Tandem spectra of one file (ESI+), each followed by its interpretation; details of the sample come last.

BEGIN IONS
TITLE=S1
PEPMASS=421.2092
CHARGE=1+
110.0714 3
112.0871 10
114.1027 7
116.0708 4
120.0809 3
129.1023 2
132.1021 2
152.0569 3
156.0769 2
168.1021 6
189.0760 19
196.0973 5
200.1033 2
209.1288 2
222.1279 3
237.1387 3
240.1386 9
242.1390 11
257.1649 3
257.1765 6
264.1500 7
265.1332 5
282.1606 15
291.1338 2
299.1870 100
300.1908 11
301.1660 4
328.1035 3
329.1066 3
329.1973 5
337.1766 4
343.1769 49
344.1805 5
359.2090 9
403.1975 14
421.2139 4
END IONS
Candidate ion formulas, none certain: C20H29N4O6+ (92% of fragment height). Low-mass fragments fit 114.1027 C5H12N3+, 112.0871 C5H10N3+. It comes off at 115 s.

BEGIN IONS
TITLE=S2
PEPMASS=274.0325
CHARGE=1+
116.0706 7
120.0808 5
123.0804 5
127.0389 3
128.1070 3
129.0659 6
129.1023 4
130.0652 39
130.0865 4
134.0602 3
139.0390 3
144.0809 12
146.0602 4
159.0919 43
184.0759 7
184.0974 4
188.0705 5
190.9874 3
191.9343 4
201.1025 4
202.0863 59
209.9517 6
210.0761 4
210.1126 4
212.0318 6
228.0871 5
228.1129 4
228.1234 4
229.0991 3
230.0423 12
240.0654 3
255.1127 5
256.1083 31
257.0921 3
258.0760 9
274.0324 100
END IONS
Tentative composition C11H9NNaO6+. Another ion of the same compound would help confirm this. It comes off at 108 s.

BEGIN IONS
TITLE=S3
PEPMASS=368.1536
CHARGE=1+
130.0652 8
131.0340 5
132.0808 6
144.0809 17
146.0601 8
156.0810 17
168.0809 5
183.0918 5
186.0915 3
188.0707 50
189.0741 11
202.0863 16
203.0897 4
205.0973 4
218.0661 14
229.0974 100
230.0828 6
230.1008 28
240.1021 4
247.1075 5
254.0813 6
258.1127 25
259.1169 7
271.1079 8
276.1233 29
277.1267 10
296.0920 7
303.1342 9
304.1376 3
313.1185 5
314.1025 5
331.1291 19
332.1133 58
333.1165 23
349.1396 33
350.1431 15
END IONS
Low-mass fragments fit 156.0810 C11H10N+, 144.0809 C10H10N+, 132.0808 C9H10N+, 131.0340 C5H7O4+, 130.0652 C9H8N+. It comes off at 55 s.

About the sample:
Sample origin: Streptomyces atratus
MS platform: Q Exactive
Study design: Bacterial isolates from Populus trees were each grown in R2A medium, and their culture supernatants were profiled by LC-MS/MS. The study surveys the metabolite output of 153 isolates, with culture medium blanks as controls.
Material: culture supernatant
Strain: Streptomyces atratus
Extract: methanol-water (1:1)
Medium: R2A
Method: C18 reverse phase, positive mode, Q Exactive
Data set: Populus trees 153 microbial isolates
Keywords: Populus tree, Plant-microbiome
Accession: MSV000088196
